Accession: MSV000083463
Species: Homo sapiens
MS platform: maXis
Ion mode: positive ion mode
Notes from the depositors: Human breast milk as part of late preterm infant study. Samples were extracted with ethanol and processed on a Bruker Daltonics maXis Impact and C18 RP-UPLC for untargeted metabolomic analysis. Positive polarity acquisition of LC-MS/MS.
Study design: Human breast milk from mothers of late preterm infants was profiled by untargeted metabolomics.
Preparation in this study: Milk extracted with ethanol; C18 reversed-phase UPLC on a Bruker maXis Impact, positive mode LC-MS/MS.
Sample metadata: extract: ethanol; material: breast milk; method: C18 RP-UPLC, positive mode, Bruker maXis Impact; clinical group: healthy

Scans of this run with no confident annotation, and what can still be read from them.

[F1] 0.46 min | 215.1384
peak_mz=70.066 | intensity=27 | ion=C4H8N+
peak_mz=72.081 | intensity=27 | ion=C4H10N+
peak_mz=85.029 | intensity=5 | ion=C4H5O2+
peak_mz=116.070 | intensity=100 | ion=C5H10NO2+ (C5H9NO lost)
peak_mz=117.075 | intensity=5
peak_mz=198.111 | intensity=3
Assignment: [M+H]+ of C10H18N2O3; probably Valylproline, CC(C)C(N)C(=O)N1CCCC1C(=O)O or a near isomer. Estimated probability 0.76.
Possible structures for C10H18N2O3 [M+H]+ (probability): Valylproline, CC(C)C(N)C(=O)N1CCCC1C(=O)O, p=0.76; none of these, p=0.24

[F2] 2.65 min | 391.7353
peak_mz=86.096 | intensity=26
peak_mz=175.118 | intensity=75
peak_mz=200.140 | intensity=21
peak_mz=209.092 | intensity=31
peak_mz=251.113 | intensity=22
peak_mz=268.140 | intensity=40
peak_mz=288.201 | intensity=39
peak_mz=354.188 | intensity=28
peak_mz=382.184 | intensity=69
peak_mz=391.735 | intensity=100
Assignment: By mass alone: 86.096 C5H12N+. Often a marker: 86.096 (leucine or isoleucine immonium); isomers are possible. No confident formula. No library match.

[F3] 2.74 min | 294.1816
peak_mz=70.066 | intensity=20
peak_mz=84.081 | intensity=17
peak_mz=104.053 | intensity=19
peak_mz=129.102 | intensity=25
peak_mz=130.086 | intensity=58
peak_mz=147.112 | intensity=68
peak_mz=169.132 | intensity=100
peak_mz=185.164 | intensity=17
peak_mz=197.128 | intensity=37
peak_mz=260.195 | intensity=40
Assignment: Mass differences fit H2S to 260.195. By mass alone: 84.081 C5H10N+, 70.066 C4H8N+. Often a marker: 84.081 (lysine or pipecolate immonium), 70.066 (proline immonium); isomers are possible. Candidate ion formulas, none certain: C15H24N3O3+ 0.33. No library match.

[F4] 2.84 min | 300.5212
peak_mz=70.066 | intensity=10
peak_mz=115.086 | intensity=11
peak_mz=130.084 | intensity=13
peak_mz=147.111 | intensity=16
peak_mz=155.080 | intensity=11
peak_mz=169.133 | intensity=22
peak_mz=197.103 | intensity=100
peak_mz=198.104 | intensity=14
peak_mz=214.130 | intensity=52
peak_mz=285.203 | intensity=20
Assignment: By mass alone: 70.066 C4H8N+. No confident formula. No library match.

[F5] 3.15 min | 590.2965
peak_mz=184.067 | intensity=20
peak_mz=195.039 | intensity=8 | ion=C8H7N2O4+
peak_mz=201.094 | intensity=12
peak_mz=203.118 | intensity=11 | ion=C12H15N2O+
peak_mz=212.066 | intensity=19
peak_mz=229.093 | intensity=100
peak_mz=230.094 | intensity=8
peak_mz=283.135 | intensity=10
peak_mz=311.135 | intensity=9
peak_mz=328.159 | intensity=34
Assignment: C24H44N7O8S+; most likely C24H43N7O8S as [M+H]+. No structure assigned. Likely class: Carboxylic acids and derivatives. Estimated probability 0.87.

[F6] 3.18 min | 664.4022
peak_mz=183.147 | intensity=15
peak_mz=211.145 | intensity=31 | ion=C11H19N2O2+
peak_mz=226.119 | intensity=26
peak_mz=229.153 | intensity=19 | ion=C11H21N2O3+
peak_mz=323.169 | intensity=29
peak_mz=436.256 | intensity=31 | ion=C21H34N5O5+
peak_mz=551.319 | intensity=77
peak_mz=552.322 | intensity=20
peak_mz=622.028 | intensity=100
peak_mz=664.402 | intensity=42 | ion=precursor
Assignment: C32H54N7O8+; most likely C32H53N7O8 as [M+H]+. No structure assigned. Estimated probability 0.95.

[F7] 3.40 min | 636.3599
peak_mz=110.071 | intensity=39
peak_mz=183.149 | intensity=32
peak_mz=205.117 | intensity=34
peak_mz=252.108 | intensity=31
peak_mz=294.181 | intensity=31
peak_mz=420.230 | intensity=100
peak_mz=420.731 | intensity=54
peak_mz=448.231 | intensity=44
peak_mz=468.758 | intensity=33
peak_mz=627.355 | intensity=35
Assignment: No confident formula. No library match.

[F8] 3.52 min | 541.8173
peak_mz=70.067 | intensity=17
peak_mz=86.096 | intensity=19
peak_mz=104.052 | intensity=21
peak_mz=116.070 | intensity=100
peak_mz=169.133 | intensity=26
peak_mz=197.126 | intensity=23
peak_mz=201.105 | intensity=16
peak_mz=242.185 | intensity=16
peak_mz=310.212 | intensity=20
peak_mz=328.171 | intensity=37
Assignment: By mass alone: 116.070 C5H10NO2+, 86.096 C5H12N+, 70.067 C4H8N+. Often a marker: 86.096 (leucine or isoleucine immonium), 70.067 (proline immonium); isomers are possible. No confident formula. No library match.

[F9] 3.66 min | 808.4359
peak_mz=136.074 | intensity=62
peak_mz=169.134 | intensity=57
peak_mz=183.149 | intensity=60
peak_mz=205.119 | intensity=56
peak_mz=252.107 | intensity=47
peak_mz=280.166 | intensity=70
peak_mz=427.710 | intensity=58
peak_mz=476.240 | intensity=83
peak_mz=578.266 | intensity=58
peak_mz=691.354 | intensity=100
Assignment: No confident formula. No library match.

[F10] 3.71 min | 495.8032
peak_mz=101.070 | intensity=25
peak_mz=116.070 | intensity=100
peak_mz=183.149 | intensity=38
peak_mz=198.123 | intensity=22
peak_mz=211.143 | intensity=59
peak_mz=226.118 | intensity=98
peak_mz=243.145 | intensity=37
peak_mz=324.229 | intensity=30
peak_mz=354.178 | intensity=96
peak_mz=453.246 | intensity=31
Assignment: By mass alone: 116.070 C5H10NO2+, 101.070 C4H9N2O+. No confident formula. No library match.

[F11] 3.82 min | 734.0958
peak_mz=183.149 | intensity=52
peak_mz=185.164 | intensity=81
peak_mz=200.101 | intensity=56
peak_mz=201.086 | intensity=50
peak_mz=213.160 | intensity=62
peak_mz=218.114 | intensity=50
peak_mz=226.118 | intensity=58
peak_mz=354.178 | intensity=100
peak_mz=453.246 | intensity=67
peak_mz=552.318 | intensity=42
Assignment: No confident formula. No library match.

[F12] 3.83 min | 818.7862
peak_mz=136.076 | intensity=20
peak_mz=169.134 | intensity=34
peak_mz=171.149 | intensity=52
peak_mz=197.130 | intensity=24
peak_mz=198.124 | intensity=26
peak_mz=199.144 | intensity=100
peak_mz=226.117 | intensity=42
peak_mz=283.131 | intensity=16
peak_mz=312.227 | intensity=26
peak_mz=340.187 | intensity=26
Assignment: No confident formula. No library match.

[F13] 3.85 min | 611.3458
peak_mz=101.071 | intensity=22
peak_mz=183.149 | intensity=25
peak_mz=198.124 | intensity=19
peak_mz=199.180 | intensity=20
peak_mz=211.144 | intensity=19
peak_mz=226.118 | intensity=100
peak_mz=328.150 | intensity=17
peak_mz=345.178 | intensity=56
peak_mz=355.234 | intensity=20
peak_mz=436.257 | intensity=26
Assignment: By mass alone: 101.071 C4H9N2O+. No confident formula. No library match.

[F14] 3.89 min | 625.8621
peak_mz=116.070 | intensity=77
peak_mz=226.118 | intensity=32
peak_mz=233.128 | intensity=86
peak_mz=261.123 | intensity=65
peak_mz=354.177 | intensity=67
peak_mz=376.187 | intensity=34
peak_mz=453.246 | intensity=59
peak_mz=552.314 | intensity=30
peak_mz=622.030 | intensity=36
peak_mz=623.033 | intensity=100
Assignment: By mass alone: 116.070 C5H10NO2+. No confident formula. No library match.

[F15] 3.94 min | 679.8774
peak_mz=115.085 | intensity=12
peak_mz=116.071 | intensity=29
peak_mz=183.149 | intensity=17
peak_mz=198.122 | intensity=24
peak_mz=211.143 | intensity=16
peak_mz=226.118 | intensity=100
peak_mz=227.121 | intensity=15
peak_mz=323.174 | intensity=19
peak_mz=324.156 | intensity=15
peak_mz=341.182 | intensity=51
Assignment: By mass alone: 116.071 C5H10NO2+, 115.085 C5H11N2O+. No confident formula. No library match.

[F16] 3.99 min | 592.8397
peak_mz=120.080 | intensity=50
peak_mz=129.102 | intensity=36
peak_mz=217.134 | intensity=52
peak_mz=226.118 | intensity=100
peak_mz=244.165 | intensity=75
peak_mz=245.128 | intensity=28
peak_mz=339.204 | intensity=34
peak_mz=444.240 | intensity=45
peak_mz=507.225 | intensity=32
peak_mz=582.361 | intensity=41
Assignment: No confident formula. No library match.

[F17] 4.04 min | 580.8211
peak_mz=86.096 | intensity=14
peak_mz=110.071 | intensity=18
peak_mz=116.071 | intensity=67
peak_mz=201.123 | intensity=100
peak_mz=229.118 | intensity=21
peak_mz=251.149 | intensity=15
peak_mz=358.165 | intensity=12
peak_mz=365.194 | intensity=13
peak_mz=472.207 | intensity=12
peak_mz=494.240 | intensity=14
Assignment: By mass alone: 116.071 C5H10NO2+, 86.096 C5H12N+. No confident formula. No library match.

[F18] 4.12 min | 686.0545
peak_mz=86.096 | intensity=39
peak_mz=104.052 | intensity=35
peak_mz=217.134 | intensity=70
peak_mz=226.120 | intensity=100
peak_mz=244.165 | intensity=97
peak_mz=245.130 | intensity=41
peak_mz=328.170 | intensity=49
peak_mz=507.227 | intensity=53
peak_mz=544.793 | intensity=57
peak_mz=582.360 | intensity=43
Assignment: By mass alone: 86.096 C5H12N+. Often a marker: 86.096 (leucine or isoleucine immonium); isomers are possible. No confident formula. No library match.

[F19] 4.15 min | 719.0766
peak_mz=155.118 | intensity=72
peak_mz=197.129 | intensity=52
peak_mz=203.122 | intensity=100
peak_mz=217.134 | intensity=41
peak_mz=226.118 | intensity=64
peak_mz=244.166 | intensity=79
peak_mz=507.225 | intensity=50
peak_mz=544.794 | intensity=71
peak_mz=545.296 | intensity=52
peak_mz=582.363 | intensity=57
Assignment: No confident formula. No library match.

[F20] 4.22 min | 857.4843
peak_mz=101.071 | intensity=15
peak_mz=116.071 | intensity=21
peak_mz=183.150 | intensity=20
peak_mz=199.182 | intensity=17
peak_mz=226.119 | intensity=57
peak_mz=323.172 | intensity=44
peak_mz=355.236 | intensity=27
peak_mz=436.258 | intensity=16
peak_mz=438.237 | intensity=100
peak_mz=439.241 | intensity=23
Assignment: By mass alone: 116.071 C5H10NO2+, 101.071 C4H9N2O+. No confident formula. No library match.

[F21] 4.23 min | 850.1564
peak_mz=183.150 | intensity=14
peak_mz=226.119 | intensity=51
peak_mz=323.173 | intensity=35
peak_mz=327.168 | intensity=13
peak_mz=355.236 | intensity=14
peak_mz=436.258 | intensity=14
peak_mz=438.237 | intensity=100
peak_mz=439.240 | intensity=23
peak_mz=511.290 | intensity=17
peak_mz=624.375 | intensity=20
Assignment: No confident formula. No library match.

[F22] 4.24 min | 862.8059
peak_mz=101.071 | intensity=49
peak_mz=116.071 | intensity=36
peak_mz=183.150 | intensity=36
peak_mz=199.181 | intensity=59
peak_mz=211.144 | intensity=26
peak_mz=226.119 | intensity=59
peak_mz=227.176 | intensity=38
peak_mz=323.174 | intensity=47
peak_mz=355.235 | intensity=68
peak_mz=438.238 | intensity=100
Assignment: By mass alone: 116.071 C5H10NO2+, 101.071 C4H9N2O+. No confident formula. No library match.

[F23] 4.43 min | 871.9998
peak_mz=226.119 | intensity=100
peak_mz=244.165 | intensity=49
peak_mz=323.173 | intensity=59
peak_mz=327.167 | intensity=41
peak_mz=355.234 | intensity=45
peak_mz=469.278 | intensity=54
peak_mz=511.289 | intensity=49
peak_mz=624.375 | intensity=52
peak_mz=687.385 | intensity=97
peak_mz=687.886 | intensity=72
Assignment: No confident formula. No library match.

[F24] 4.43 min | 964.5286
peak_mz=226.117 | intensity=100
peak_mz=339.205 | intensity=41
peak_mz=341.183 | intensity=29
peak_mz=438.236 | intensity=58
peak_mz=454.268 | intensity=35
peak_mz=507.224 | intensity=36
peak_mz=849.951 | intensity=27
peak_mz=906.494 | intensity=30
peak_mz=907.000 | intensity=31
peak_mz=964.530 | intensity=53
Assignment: No confident formula. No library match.

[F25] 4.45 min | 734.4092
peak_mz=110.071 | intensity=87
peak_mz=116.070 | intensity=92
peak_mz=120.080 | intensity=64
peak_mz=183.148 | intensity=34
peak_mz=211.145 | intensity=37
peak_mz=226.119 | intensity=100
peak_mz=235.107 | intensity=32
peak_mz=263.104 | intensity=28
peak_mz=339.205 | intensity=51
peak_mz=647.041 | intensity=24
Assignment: By mass alone: 116.070 C5H10NO2+. No confident formula. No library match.

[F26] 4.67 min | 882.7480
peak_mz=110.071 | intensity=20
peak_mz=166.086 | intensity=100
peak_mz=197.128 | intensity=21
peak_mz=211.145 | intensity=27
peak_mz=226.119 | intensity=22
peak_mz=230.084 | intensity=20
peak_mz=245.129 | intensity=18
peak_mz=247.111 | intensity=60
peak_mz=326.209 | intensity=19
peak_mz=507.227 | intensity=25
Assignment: No confident formula. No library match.

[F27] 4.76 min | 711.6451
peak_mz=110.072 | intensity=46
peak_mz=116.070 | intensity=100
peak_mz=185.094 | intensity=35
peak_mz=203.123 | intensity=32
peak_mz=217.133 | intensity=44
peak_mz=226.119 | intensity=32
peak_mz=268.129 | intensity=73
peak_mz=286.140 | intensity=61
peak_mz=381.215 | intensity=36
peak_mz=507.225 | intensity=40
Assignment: By mass alone: 116.070 C5H10NO2+. No confident formula. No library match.

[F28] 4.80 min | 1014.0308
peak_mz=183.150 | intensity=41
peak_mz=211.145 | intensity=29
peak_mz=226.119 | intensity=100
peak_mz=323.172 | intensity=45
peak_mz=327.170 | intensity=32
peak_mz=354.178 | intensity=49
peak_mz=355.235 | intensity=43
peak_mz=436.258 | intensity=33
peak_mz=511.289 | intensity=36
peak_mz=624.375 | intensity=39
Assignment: No confident formula. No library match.

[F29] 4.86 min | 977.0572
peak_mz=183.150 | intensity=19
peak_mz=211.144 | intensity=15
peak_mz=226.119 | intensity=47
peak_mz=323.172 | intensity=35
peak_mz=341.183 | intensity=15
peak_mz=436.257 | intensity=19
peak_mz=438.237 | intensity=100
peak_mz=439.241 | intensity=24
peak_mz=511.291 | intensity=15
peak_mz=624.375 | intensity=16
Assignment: No confident formula. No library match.

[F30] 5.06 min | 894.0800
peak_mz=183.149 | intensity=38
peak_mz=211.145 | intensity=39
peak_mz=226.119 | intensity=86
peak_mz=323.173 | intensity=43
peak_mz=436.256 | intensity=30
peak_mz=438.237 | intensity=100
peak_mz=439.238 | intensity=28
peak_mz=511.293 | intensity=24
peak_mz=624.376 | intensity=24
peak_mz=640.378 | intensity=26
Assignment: No confident formula. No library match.

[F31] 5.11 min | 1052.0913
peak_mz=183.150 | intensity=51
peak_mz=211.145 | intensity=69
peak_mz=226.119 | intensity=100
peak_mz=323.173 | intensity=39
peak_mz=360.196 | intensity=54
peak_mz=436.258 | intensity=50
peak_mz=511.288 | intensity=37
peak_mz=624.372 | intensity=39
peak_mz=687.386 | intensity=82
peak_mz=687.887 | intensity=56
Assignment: No confident formula. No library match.

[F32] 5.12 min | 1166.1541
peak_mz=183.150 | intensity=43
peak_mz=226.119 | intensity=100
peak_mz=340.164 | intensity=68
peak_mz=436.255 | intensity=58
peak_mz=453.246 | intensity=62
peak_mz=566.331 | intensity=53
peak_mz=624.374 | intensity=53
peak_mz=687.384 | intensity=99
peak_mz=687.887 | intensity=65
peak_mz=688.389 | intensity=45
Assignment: No confident formula. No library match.

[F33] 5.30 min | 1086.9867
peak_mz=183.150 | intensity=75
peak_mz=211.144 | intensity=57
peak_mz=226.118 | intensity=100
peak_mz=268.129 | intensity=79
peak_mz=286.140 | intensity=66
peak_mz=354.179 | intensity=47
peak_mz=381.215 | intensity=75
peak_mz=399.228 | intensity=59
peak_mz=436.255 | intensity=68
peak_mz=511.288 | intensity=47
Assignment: No confident formula. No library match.

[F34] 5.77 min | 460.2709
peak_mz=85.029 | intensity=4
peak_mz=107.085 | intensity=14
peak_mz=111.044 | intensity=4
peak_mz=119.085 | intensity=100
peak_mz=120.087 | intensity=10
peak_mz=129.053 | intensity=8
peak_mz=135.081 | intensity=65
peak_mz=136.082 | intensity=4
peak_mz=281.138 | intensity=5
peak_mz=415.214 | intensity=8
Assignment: No confident formula. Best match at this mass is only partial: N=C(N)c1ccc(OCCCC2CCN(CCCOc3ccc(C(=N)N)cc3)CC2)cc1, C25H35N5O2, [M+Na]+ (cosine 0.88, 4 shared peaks).
